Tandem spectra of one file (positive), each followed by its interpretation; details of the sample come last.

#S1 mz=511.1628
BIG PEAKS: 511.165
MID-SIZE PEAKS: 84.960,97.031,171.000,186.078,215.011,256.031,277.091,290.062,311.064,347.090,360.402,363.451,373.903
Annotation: Reads as metal adduct ion. (p = 0.55). Elutes at 0.3 min.

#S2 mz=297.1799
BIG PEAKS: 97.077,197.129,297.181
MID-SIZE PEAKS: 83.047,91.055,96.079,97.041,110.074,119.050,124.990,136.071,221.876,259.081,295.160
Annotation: Ion formula probably C15H25N2O4+. This scan alone may not settle the call. Elutes at 3.0 min.

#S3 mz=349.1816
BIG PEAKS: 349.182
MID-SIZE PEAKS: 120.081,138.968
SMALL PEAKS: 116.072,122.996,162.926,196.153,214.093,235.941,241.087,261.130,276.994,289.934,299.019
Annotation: Probably not a sample metabolite as such: calcium adduct ion, CaC14H33N2O3S+. (p = 0.50). Elutes at 3.1 min.

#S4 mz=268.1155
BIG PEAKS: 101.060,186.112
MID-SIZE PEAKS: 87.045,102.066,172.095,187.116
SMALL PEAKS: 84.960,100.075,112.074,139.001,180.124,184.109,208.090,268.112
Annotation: Assigned ions: 186.112 C9H16NO3+, 172.095 C6H15NNaO3+, 139.001 C4H4NaO4+, 101.060 C5H9O2+, 100.075 C5H10NO+, 87.045 C4H7O2+. Ion formula probably C11H19NNaO5+. Class: Carboxylic acids and derivatives. (p = 0.56). Elutes at 3.7 min.
Structure candidates for C11H19NO5 [M+Na]+, most likely first: 13% CC(=O)OCCCN(CCOC(C)=O)C(C)=O (in silico); 87% not listed

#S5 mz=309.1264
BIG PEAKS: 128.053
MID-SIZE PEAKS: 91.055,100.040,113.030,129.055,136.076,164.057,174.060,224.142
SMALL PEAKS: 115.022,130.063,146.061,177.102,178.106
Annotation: Likely benzylpenilloic acid, CC1(C)SC(CNC(=O)Cc2ccccc2)NC1C(=O)O (C15H20N2O3S, [M+H]+). Class: Carboxylic acids and derivatives. (p = 0.73). Elutes at 3.7 min.
Structure candidates for C15H20N2O3S [M+H]+, most likely first: 73% benzylpenilloic acid, CC1(C)SC(CNC(=O)Cc2ccccc2)NC1C(=O)O; 27% not listed

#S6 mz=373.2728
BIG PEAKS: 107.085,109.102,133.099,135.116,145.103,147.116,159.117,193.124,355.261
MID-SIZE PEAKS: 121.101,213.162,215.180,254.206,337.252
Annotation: Neutral losses: 2 H2O to 337.252. Ion formula C24H37O3+; adduct and structure open. Elutes at 5.1 min.

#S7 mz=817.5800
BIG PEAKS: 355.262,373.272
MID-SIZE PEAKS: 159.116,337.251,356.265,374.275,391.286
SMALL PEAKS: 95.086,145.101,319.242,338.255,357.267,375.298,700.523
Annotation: Ion formula probably C48H81O10+. This scan alone may not settle the call. (p = 0.71). Elutes at 5.2 min.
Structure candidates for C24H40O5 [2M+H]+, most likely first: 30% cholic acid, CC(CCC(=O)O)C1CCC2C3C(O)CC4CC(O)CCC4(C)C3CC(O)C12C; 70% not listed

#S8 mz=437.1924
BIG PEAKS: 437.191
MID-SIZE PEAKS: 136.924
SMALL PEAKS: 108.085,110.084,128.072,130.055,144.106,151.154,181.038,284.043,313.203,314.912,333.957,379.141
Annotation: Ion formula probably C24H30NaO6+. Another ion of the same compound would help confirm this. Elutes at 6.1 min.

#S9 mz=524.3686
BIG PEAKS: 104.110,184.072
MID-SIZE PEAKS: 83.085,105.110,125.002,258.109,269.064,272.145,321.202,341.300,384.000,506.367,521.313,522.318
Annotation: Main product ions: 258.109 C8H21NO6P+, 184.072 C5H15NO4P+, 83.085 C6H11+. Ion formula probably C26H55NO7P+. Elutes at 7.4 min.

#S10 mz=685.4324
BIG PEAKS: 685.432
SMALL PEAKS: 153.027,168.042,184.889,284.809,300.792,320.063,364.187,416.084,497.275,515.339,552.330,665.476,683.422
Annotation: Ion formula C42H63NaO4P+; adduct and structure open. Another ion of the same compound would help confirm this. Elutes at 9.8 min.

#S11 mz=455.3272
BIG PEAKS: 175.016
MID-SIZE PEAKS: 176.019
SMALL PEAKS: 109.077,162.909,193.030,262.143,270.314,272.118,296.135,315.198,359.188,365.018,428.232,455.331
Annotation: Ion formula probably C26H48O4P+. (p = 0.51). Elutes at 10.0 min.
Structure candidates for C26H47O4P [M+H]+, most likely first: 13% bis(8-methylnonyl) phenyl phosphate, CC(C)CCCCCCCOP(=O)(OCCCCCCCC(C)C)Oc1ccccc1; 10% didecyl phenyl phosphate, CCCCCCCCCCOP(=O)(OCCCCCCCCCC)Oc1ccccc1; 3% icosyl phenyl hydrogen phosphate, CCCCCCCCCCCCCCCCCCCCOP(=O)(O)Oc1ccccc1; 74% not listed

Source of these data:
Species: Rattus norvegicus
Instrument: maXis
This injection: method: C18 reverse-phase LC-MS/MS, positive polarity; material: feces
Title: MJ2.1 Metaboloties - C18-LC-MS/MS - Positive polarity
